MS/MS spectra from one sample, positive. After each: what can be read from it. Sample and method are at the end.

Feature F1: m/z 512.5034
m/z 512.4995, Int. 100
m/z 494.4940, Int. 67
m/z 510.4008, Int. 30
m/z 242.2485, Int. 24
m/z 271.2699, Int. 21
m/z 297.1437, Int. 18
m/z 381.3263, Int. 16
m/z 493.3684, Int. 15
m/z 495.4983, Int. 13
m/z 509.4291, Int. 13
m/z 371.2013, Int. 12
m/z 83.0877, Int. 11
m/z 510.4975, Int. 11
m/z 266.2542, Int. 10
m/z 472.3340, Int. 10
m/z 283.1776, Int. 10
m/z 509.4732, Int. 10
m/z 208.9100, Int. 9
Ion formula C32H66NO3+; adduct and structure open. It comes off at 9.4 min.

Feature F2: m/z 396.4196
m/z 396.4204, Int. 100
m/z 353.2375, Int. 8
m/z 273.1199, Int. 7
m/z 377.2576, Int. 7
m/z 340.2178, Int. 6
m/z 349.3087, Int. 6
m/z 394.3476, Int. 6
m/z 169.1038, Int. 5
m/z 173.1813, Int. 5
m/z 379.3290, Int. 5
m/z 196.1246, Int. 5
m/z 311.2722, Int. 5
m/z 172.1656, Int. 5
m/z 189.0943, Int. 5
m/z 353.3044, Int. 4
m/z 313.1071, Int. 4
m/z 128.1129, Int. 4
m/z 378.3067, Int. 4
Ion formula probably C26H54NO+. A better scan would help confirm this. It comes off at 9.4 min.

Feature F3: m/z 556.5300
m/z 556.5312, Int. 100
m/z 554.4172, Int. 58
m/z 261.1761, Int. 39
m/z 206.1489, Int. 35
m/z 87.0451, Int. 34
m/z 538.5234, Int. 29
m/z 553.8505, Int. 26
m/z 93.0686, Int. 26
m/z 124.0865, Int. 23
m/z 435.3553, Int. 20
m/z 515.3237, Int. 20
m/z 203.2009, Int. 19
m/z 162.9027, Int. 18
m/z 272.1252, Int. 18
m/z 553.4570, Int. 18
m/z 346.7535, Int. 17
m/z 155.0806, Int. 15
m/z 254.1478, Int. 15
Ion formula probably C34H70NO4+. A better scan would help confirm this. Much of the strong signal is not assigned to this ion. It comes off at 9.5 min.

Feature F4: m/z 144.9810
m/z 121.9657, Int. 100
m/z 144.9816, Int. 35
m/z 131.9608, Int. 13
Likely inorganic or metal-containing ion. It comes off at 9.5 min.

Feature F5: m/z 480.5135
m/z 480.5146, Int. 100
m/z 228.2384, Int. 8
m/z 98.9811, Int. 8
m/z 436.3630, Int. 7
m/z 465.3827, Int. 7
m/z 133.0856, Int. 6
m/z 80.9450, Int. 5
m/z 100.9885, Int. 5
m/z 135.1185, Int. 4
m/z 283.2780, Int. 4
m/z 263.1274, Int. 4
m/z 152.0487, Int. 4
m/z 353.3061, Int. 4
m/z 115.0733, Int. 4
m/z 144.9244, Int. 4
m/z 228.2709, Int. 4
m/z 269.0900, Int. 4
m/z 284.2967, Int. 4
Ion formula probably C32H66NO+. A better scan would help confirm this. It comes off at 9.5 min.

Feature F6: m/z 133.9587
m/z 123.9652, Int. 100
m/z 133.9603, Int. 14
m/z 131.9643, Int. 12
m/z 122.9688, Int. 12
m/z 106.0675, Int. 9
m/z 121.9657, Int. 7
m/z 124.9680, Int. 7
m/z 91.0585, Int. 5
Likely inorganic or metal-containing ion. It comes off at 9.6 min.

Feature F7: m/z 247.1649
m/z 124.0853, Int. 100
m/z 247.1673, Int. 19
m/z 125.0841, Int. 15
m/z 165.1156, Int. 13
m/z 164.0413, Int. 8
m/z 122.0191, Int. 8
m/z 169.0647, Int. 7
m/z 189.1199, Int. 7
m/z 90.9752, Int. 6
Ion formula probably C12H19N6+. A better scan would help confirm this. Much of the strong signal is not assigned to this ion. It comes off at 9.6 min.

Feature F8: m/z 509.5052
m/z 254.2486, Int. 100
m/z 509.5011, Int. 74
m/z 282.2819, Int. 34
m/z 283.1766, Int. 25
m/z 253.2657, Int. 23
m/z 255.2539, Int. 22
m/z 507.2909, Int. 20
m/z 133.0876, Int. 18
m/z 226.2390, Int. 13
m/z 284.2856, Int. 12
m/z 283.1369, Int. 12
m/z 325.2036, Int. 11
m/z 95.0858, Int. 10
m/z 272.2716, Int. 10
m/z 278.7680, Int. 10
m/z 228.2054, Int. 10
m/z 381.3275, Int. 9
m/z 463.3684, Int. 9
Ion formula probably C32H65N2O2+. A better scan would help confirm this. It comes off at 9.7 min.

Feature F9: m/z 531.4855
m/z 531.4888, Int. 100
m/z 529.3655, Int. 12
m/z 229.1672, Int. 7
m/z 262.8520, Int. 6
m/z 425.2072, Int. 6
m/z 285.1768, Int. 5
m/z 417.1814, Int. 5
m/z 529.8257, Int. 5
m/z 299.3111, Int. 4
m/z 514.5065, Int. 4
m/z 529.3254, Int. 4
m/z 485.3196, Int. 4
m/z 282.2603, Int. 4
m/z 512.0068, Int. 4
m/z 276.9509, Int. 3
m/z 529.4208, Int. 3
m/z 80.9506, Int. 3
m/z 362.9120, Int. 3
Ion formula probably C32H64N2NaO2+. This ion alone may not settle the call. It comes off at 9.7 min.

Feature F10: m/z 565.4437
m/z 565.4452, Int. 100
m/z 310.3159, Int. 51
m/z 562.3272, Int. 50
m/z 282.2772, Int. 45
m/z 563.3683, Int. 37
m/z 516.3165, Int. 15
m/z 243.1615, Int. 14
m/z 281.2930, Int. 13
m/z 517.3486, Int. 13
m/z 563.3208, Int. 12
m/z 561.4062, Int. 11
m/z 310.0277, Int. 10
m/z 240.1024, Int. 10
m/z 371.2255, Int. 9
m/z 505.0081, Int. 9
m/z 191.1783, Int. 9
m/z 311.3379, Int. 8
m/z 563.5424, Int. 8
Ion formula probably C32H62NaO6+. This ion alone may not settle the call. Much of the strong signal is not assigned to this ion. It comes off at 9.8 min.

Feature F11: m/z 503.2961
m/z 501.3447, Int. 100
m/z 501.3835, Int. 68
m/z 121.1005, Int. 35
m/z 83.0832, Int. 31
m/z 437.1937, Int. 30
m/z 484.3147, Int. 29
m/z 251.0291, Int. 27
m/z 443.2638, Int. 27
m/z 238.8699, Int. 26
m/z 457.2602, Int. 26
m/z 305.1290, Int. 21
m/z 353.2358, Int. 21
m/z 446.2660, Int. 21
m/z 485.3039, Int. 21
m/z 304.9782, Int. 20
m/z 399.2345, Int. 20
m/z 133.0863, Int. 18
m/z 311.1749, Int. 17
Low-mass fragments fit 133.0863 C6H13O3+, 121.1005 C9H13+. Often a marker: 133.0863 (polyethylene glycol unit); isomers are possible. No formula scored well. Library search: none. It comes off at 9.8 min.

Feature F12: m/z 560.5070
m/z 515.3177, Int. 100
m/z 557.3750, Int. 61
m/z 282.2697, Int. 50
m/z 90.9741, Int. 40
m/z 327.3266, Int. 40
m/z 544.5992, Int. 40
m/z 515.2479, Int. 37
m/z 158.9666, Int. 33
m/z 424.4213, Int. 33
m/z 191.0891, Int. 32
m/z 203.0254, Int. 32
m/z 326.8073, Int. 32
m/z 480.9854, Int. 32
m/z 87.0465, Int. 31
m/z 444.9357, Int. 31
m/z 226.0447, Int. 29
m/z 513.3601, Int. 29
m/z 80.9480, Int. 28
Ion formula probably C36H66NO3+. A better scan would help confirm this. It comes off at 9.9 min.

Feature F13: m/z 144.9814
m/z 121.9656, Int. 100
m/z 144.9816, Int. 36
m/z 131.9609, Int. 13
Likely inorganic or metal-containing ion. It comes off at 10.0 min.

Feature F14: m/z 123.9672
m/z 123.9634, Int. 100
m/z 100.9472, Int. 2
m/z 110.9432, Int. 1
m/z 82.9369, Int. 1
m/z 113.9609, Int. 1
Likely inorganic or metal-containing ion. It comes off at 10.4 min.

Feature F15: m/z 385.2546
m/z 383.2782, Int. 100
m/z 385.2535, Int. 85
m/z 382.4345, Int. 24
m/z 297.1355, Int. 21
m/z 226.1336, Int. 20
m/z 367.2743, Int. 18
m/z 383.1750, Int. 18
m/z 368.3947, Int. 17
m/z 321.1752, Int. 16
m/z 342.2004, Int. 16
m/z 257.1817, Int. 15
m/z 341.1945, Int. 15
Ion formula probably C20H37N2O3S+. A better scan would help confirm this. It comes off at 10.4 min.

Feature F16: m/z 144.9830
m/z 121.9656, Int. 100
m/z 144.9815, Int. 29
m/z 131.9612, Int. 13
Ion formula probably C5H2N2NaS+. A better scan would help confirm this. Much of the strong signal is not assigned to this ion. It comes off at 10.4 min.

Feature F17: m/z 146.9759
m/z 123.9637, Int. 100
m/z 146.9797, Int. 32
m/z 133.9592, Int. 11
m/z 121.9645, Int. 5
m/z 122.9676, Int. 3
Likely inorganic or metal-containing ion. It comes off at 10.4 min.

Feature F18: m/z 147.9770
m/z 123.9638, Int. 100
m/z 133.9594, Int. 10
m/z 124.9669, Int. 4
Likely inorganic or metal-containing ion. It comes off at 10.4 min.

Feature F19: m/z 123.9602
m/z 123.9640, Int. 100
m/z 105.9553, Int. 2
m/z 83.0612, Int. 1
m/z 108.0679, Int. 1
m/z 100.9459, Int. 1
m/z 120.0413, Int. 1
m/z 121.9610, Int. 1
Likely inorganic or metal-containing ion. A better scan would help confirm this. It comes off at 10.5 min.

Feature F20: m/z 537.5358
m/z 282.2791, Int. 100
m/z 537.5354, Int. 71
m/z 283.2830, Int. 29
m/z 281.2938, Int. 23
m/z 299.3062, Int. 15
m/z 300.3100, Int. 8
Tentatively N-[2-(hexadecanoylamino)ethyl]hexadecanamide, CCCCCCCCCCCCCCCC(=O)NCCNC(=O)CCCCCCCCCCCCCCC or a related isomer (C34H68N2O2, [M+H]+). Likely class: Fatty Acyls. It comes off at 10.5 min.
Chance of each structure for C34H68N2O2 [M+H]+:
- N-[2-(hexadecanoylamino)ethyl]hexadecanamide, CCCCCCCCCCCCCCCC(=O)NCCNC(=O)CCCCCCCCCCCCCCC 0.68
- not listed 0.32
Peaks:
- 537.5354: precursor
- 299.3062: C18H39N2O+
- 282.2791: C18H36NO+
- 281.2938: C18H37N2+

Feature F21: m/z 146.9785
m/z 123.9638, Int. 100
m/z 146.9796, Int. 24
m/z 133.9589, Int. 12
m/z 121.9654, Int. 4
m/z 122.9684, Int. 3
Likely inorganic or metal-containing ion. It comes off at 10.5 min.

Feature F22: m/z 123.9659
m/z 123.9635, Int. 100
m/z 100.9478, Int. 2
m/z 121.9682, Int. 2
Likely inorganic or metal-containing ion. It comes off at 10.5 min.

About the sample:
Species: Homo sapiens
MS platform: maXis impact HD
Sample: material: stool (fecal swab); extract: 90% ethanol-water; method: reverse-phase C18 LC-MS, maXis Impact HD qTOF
Project: American Gut Phase 1 - Metabolomics
